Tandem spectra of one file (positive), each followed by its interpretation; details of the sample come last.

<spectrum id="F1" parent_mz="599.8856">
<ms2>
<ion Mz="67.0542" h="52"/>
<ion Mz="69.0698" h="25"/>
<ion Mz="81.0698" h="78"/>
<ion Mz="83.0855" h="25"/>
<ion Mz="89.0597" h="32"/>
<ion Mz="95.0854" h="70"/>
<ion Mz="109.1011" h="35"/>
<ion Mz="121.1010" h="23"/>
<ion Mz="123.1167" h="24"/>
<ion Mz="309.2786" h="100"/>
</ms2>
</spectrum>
Low-mass fragments fit 109.1011 C8H13+, 95.0854 C7H11+, 89.0597 C4H9O2+, 81.0698 C6H9+, 67.0542 C5H7+. Possible markers: 89.0597 (polyethylene glycol unit). The spectrum may be mixed. Eluted at 7.3 min. Collision energy 30.

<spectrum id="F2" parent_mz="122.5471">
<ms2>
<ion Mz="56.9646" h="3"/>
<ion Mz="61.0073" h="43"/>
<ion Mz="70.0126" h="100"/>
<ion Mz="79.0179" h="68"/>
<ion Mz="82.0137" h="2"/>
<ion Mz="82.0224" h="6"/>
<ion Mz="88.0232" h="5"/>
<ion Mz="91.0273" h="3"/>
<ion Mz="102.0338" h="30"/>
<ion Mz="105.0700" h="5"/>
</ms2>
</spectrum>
Unassigned. Eluted at 7.6 min. Collision energy 30.

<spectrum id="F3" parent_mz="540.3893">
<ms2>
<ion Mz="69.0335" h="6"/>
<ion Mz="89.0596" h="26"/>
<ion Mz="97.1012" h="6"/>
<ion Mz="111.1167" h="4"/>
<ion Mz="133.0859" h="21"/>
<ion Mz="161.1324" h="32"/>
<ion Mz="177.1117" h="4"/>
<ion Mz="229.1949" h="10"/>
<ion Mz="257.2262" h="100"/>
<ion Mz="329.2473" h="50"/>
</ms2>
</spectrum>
Fragments: 257.2262 C19H29+, 161.1324 C12H17+. [M+NH4]+ of C30H50O7; best candidate, uncertain: CC(C)C1=CC2=CCC3C(C)(C(=O)OCCOCCOCCOCCOCCO)CCCC3(C)C2CC1. Class: Prenol lipids. (p = 0.70) The spectrum may be mixed. Eluted at 7.1 min. Collision energy 30.
Candidates for C30H50O7 [M+NH4]+, with the chance of each: CC(C)C1=CC2=CCC3C(C)(C(=O)OCCOCCOCCOCCOCCO)CCCC3(C)C2CC1 (0.70); other (0.30)

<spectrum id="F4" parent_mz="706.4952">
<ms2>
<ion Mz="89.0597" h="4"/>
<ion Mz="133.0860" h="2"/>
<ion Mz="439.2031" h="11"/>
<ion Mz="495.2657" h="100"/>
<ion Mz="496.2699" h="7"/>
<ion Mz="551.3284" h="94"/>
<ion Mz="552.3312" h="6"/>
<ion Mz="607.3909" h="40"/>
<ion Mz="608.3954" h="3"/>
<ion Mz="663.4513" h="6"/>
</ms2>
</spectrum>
Formula candidates: C44H69NO4P+, score 0.29. Eluted at 7.1 min. Collision energy 30.

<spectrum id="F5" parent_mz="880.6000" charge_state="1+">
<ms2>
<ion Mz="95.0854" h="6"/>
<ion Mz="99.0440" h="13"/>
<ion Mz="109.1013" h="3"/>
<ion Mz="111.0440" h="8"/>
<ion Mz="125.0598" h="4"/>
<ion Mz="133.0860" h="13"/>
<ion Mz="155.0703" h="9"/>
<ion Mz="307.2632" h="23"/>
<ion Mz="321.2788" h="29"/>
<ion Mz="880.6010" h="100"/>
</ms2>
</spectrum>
Low-mass fragments fit 155.0703 C8H11O3+, 133.0860 C6H13O3+, 111.0440 C6H7O2+, 99.0440 C5H7O2+, 95.0854 C7H11+. Possible markers: 133.0860 (polyethylene glycol unit). Eluted at 7.2 min. Collision energy 30.

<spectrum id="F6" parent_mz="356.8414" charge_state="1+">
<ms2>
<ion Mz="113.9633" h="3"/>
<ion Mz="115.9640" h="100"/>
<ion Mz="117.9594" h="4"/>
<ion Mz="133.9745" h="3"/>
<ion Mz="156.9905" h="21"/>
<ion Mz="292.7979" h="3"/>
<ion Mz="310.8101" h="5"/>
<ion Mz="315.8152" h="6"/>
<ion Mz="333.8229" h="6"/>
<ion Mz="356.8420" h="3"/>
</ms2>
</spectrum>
Reads as inorganic or metal-containing ion. (p = 0.80). Eluted at 7.5 min. Collision energy 30.

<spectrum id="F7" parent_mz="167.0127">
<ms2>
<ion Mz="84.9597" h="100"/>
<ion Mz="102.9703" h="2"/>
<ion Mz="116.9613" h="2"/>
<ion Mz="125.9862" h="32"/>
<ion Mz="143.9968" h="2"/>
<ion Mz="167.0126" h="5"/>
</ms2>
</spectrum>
Reads as inorganic or metal-containing ion. (p = 0.80). Eluted at 7.4 min. Collision energy 30.

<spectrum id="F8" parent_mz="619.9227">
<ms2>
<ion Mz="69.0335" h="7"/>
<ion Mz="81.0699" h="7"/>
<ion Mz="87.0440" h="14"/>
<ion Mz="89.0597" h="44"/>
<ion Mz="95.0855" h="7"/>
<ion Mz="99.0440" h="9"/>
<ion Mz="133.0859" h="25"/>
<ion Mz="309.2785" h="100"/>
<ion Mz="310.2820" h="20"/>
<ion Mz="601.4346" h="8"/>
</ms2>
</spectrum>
Low-mass fragments fit 133.0859 C6H13O3+, 99.0440 C5H7O2+, 95.0855 C7H11+, 89.0597 C4H9O2+, 87.0440 C4H7O2+. Possible markers: 133.0859 (polyethylene glycol unit), 89.0597 (polyethylene glycol unit). The spectrum may be mixed. Eluted at 7.3 min. Collision energy 30.

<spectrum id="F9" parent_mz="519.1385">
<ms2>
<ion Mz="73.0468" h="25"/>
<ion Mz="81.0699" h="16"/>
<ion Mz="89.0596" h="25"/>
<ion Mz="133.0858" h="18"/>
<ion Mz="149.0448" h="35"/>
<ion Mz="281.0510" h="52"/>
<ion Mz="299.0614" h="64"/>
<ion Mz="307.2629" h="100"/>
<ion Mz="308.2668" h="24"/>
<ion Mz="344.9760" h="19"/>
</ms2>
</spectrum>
Low-mass fragments fit 149.0448 C5H9O5+, 133.0858 C6H13O3+, 89.0596 C4H9O2+, 81.0699 C6H9+. Possible markers: 133.0858 (polyethylene glycol unit), 89.0596 (polyethylene glycol unit). The spectrum may be mixed. Eluted at 7.3 min. Collision energy 30.

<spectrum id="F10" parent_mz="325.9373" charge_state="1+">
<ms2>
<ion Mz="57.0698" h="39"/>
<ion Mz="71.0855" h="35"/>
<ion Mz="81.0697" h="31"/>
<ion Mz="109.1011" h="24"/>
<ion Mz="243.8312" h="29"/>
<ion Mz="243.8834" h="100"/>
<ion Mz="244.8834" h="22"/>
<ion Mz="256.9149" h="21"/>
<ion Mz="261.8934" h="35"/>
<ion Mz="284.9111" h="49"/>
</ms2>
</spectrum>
Low-mass fragments fit 109.1011 C8H13+, 81.0697 C6H9+, 71.0855 C5H11+, 57.0698 C4H9+. Eluted at 7.4 min. Collision energy 30.

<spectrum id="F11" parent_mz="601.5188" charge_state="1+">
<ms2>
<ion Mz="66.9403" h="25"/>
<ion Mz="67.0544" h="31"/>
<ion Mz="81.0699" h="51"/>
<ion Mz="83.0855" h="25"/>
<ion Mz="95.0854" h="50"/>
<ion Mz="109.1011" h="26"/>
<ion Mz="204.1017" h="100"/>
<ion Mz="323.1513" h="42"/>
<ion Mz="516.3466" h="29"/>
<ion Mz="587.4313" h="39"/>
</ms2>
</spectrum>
Low-mass fragments fit 109.1011 C8H13+, 95.0854 C7H11+, 83.0855 C6H11+, 81.0699 C6H9+, 67.0544 C5H7+. Eluted at 7.1 min. Collision energy 30.

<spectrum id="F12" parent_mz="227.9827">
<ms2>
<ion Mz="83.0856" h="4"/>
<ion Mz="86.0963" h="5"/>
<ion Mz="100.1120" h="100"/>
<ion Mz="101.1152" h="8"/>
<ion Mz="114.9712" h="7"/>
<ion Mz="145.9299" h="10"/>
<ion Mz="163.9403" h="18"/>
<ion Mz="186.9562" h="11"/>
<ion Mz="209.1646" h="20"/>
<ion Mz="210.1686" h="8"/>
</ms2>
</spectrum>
No annotation. Eluted at 7.6 min. Collision energy 30.

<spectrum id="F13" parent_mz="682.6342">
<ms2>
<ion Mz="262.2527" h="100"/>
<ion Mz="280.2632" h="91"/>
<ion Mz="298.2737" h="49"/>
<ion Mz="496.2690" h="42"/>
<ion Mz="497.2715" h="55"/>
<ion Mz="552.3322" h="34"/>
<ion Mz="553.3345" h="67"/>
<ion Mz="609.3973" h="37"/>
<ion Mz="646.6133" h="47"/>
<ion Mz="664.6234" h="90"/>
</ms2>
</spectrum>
Neutral losses: H2O to 664.6234, 2 H2O to 646.6133. C42H84NO5+; most likely C42H83NO5 as [M+H]+. No structure assigned. (p = 0.93) The spectrum may be mixed. Eluted at 7.2 min. Collision energy 30.

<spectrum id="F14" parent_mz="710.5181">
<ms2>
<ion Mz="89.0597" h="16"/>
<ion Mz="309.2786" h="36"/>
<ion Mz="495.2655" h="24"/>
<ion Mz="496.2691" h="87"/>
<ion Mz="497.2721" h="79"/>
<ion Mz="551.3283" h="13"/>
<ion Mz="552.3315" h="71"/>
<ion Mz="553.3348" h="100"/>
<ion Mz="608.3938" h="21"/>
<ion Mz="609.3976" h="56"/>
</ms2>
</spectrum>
Low-mass fragments fit 89.0597 C4H9O2+. Possible markers: 89.0597 (polyethylene glycol unit). The spectrum may be mixed. Eluted at 7.2 min. Collision energy 30.

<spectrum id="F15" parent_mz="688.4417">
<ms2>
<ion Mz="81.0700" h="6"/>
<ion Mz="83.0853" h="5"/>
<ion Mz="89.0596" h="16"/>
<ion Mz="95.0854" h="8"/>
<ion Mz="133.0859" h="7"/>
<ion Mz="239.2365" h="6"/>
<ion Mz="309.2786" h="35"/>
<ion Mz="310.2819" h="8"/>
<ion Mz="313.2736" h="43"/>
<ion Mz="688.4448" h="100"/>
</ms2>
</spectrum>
Low-mass fragments fit 133.0859 C6H13O3+, 95.0854 C7H11+, 89.0596 C4H9O2+, 83.0853 C6H11+, 81.0700 C6H9+. Possible markers: 133.0859 (polyethylene glycol unit), 89.0596 (polyethylene glycol unit). The spectrum may be mixed. Eluted at 7.3 min. Collision energy 30.

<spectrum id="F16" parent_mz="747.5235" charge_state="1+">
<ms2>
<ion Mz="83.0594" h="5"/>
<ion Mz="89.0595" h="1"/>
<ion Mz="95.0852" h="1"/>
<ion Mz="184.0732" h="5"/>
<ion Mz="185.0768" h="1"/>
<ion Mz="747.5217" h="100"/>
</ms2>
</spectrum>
Low-mass fragments fit 95.0852 C7H11+, 89.0595 C4H9O2+. Eluted at 7.3 min. Collision energy 30.

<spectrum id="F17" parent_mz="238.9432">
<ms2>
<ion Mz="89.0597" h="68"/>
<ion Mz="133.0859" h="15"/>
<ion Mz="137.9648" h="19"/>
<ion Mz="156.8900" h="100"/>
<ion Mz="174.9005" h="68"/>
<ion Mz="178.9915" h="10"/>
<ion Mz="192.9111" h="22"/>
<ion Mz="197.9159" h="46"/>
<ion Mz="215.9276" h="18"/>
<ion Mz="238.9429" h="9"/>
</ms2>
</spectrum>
Reads as inorganic or metal-containing ion. (p = 0.80). Eluted at 7.4 min. Collision energy 30.

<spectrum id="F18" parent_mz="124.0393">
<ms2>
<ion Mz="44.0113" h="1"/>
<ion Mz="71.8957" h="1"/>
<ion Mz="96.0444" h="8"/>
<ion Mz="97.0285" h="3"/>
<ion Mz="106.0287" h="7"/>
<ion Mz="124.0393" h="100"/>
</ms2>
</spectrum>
Neutral losses: H2O to 106.0287, HCN to 97.0285, CO to 96.0444. Fragments: 106.0287 C6H4NO+, 97.0285 C5H5O2+, 96.0444 C5H6NO+. C6H6NO2+; most likely C6H5NO2 as [M+H]+. No structure assigned. (p = 0.83). Eluted at 8.0 min. Collision energy 30.
Candidates for C6H5NO2 [M+H]+, with the chance of each: Picolinic acid, O=C(O)c1ccccn1 (0.41); 2-(5-oxopyrrol-2-ylidene)acetaldehyde, O=CC=C1C=CC(=O)N1 (0.03); other (0.56)

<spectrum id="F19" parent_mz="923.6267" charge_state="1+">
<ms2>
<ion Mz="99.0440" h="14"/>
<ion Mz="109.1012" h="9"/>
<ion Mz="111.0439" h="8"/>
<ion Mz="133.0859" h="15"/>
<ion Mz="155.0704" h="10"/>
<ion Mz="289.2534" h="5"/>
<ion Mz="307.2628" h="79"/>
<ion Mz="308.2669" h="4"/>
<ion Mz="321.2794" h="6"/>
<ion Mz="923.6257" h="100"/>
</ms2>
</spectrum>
Low-mass fragments fit 155.0704 C8H11O3+, 133.0859 C6H13O3+, 111.0439 C6H7O2+, 109.1012 C8H13+, 99.0440 C5H7O2+. Possible markers: 133.0859 (polyethylene glycol unit). Eluted at 7.1 min. Collision energy 30.

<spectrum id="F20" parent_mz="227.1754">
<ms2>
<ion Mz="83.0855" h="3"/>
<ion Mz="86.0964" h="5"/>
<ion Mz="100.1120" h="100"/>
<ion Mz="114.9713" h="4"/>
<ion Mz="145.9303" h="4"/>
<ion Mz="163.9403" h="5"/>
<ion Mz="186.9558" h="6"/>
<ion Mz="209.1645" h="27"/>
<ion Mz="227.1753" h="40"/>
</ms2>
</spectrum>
Neutral losses: H2O to 209.1645. C12H23N2O2+; most likely C12H22N2O2 as [M+H]+. No structure assigned. (p = 0.86). Eluted at 7.6 min. Collision energy 30.
Candidates for C12H22N2O2 [M+H]+, with the chance of each: 1,8-diazacyclotetradecane-2,7-dione, O=C1CCCCC(=O)NCCCCCCN1 (0.39); other (0.61)

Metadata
Species: Lacticaseibacillus casei
MS platform: Thermo Orbitrap Exploris 120
Method: positive ion mode, reversed phase
Treatment: hydrogen peroxide oxidative stress
Medium: MRS
Material: bacterial cells
Genotype: evolved strain
Dose: 1.5 mM
Time: 2 hours
Title: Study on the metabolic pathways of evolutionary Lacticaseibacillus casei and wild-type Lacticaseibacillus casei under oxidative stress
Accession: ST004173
